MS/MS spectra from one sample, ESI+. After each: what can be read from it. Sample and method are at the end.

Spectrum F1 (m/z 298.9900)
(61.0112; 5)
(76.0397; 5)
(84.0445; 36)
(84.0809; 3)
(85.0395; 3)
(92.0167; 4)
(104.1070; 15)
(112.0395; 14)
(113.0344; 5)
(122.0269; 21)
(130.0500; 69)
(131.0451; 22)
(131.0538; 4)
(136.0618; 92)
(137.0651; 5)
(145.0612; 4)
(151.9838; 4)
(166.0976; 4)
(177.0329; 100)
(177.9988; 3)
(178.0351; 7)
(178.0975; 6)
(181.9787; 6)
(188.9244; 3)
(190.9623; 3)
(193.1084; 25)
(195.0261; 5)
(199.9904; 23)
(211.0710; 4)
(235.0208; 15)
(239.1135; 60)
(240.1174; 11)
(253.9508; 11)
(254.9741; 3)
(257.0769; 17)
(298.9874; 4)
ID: Small ions: 84.0445 C4H6NO+, 76.0397 C2H6NO2+. Commonly read as 84.0445 (glutamate or glutamine fragment), though other structures fit. RT = 0.3 min

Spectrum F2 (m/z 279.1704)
(80.9482; 7)
(86.0965; 100) [C5H12N+]
(120.0809; 62) [C8H10N+]
(166.0879; 11)
ID: [M+H]+ of C15H22N2O3; a weak lead is H-Leu-Phe-OH, CC(C)CC(N)C(=O)NC(Cc1ccccc1)C(=O)O or something close to it. Class: Carboxylic acids and derivatives. RT = 2.7 min.
Possible structures for C15H22N2O3 [M+H]+ (probability): H-Leu-Phe-OH, CC(C)CC(N)C(=O)NC(Cc1ccccc1)C(=O)O: 0.53; H-Ile-Phe, CCC(C)C(N)C(=O)NC(Cc1ccccc1)C(=O)O: 0.06; something else: 0.41

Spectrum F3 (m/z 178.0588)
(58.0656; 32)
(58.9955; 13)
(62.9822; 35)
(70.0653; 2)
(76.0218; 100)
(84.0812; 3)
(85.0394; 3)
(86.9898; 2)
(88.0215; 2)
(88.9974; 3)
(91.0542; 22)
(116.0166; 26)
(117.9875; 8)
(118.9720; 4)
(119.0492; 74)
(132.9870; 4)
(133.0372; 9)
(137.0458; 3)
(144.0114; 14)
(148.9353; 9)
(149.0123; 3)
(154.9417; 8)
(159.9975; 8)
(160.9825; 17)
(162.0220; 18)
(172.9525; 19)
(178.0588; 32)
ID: Composition C6H9N3NaO2+; not identified further. This scan alone may not settle the call. RT = 0.3 min

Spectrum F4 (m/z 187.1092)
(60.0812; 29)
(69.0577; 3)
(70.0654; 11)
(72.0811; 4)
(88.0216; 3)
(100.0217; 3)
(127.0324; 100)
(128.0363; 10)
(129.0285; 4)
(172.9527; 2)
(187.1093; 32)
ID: Composition C8H16N3S+; not identified further. The selected precursor is its M+1 isotope peak. RT = 0.3 min

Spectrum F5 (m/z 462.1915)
(69.0152; 6)
(76.0218; 22) [C2H6NS+]
(84.0446; 6) [C4H6NO+]
(96.8770; 5)
(99.0806; 7) [C6H11O+]
(109.1009; 7) [C8H13+]
(114.0371; 7) [C5H8NS+]
(130.0498; 22) [C5H8NO3+]
(144.0114; 7) [C5H6NO2S+]
(162.0220; 46) [C5H8NO3S+]
(177.0327; 100)
(179.0486; 38)
(231.0421; 9)
(333.1501; 9)
(414.9405; 6)
ID: Ion C19H32N3O8S+, likely [M+H]+ of C19H31N3O8S; structure open. RT = 3.3 min

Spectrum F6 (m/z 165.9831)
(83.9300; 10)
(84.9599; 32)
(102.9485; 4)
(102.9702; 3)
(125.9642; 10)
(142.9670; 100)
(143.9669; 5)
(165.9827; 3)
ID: Likely inorganic or metal-containing ion. RT = 0.1 min

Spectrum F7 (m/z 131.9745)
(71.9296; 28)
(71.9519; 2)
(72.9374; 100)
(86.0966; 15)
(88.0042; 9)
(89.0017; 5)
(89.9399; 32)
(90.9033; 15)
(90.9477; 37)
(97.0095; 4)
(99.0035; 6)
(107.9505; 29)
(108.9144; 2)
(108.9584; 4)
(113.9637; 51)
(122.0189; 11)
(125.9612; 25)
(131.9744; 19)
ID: Likely inorganic or metal-containing ion. RT = 3.3 min

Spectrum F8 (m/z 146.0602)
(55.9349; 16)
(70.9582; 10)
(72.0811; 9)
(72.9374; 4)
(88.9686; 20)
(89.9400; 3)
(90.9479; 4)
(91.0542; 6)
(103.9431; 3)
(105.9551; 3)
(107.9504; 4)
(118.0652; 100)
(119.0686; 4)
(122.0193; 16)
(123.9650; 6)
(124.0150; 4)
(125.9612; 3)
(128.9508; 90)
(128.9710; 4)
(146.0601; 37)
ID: Composition C9H8NO+; not identified further. Much of the strong signal is not assigned to this ion. RT = 0.9 min

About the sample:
Species: Mus musculus
Acquired on: Q Exactive
This injection: method: C18 reverse phase, positive ESI, Q Exactive; material: uterine cervix; extract: methanol-water (1:1); sex: female
Dataset: ABX 3D Mouse Plates 17-21
